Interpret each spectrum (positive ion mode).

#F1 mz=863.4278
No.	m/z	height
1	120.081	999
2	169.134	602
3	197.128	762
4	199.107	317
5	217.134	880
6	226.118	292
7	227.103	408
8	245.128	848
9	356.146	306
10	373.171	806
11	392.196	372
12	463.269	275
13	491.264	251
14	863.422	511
Fragments with one fitting formula: 169.134 C9H17N2O+, 120.081 C8H10N+. Commonly read as 120.081 (phenylalanine immonium), though other structures fit. RT = 2.6 min

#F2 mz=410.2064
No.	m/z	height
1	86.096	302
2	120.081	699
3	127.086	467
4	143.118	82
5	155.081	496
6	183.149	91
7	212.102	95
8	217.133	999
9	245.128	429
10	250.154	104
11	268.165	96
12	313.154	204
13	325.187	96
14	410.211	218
[M+H]+ of C23H27N3O4; a weak lead is Pro-Phe-Phe, O=C(O)C(Cc1ccccc1)NC(=O)C(Cc1ccccc1)NC(=O)C1CCCN1 or something close to it. Class: Carboxylic acids and derivatives. Confidence 0.70. RT = 2.5 min.
Peak formulas, by exact mass: 86.096: C5H12N+; 120.081: C8H10N+; 127.086: C6H11N2O+; 143.118: C7H15N2O+; 155.081: C7H11N2O2+; 183.149: C10H19N2O+; 212.102: C9H14N3O3+; 217.133: C13H17N2O+; 245.128: C14H17N2O2+; 250.154: C13H20N3O2+; 268.165: C13H22N3O3+; 313.154: C18H21N2O3+; 410.211: precursor
Ranked candidates for C23H27N3O4 [M+H]+: Pro-Phe-Phe, O=C(O)C(Cc1ccccc1)NC(=O)C(Cc1ccccc1)NC(=O)C1CCCN1 (0.70); something else (0.30)

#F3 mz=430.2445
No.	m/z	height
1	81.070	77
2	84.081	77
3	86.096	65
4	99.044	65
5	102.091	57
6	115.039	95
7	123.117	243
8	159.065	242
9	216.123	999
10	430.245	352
Likely COC(=O)CCC(=O)OCCN1C(C)(C)CC(OC(=O)CCC(=O)OC)CC1(C)C (C21H35NO8, [M+H]+). Confidence 0.77. RT = 2.5 min.
Peak formulas, by exact mass: 81.070: C6H9+; 84.081: C5H10N+ tetrahydropyridinium (piperidine type); 86.096: C5H12N+; 99.044: C5H7O2+; 102.091: C5H12NO+; 115.039: C5H7O3+ (piece *C(=O)CCC(=O)OC); 123.117: C9H15+; 159.065: C7H11O4+ (piece *CCOC(=O)CCC(=O)OC); 216.123: C10H18NO4+; 430.245: precursor
Ranked candidates for C21H35NO8 [M+H]+: COC(=O)CCC(=O)OCCN1C(C)(C)CC(OC(=O)CCC(=O)OC)CC1(C)C (0.77); something else (0.23)

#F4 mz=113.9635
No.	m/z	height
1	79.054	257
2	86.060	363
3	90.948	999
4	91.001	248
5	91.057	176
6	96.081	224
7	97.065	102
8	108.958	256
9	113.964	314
No annotation. RT = 2.6 min

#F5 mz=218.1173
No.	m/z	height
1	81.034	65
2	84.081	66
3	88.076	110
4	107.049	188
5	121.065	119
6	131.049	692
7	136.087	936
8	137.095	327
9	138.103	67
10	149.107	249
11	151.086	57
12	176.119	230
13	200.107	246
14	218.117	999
Ion formula C13H16NO2+; adduct and structure open. This scan alone may not settle the call. Confidence 0.98. RT = 2.6 min.
Peak formulas, by exact mass: 81.034: C5H5O+; 84.081: C5H10N+; 88.076: C4H10NO+; 107.049: C7H7O+; 121.065: C8H9O+; 131.049: C9H7O+; 176.119: C12H16O+•; 200.107: C13H14NO+; 218.117: precursor
Ranked candidates for C13H15NO2 [M+H]+: 1-morpholin-4-yl-3-phenylprop-2-en-1-one, O=C(C=Cc1ccccc1)N1CCOCC1 (0.41); something else (0.59)

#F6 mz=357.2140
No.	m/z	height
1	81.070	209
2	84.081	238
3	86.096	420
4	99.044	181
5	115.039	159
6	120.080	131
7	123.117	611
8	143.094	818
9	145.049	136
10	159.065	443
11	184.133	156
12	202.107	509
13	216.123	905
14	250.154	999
Ion formula probably C19H30N2NaO3+. This ion alone may not settle the call. Confidence 0.60. RT = 2.5 min.
Peak formulas, by exact mass: 81.070: C6H9+; 84.081: C5H10N+; 86.096: C5H12N+; 99.044: C5H7O2+; 115.039: C5H7O3+; 120.080: C8H10N+; 123.117: C9H15+; 145.049: C7H8NNaO+•; 159.065: C8H10NNaO+•; 184.133: C10H18NO2+; 202.107: C10H15N2NaO+•; 216.123: C11H17N2NaO+•

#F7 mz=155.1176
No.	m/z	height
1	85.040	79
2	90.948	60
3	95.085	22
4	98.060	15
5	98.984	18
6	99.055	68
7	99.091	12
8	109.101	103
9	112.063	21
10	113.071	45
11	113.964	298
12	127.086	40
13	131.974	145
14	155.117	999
Ion formula C8H15N2O+; adduct and structure open. This ion alone may not settle the call. RT = 2.5 min

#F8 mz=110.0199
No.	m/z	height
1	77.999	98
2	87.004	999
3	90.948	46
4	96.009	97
Likely magnesium adduct ion: MgC2H4N3O+. Confidence 0.92. RT = 2.5 min

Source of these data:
Sample origin: Homo sapiens
Acquired on: Q Exactive
This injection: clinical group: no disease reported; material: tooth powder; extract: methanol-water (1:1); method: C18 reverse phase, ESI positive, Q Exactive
Dataset: phase2 1000 teeth
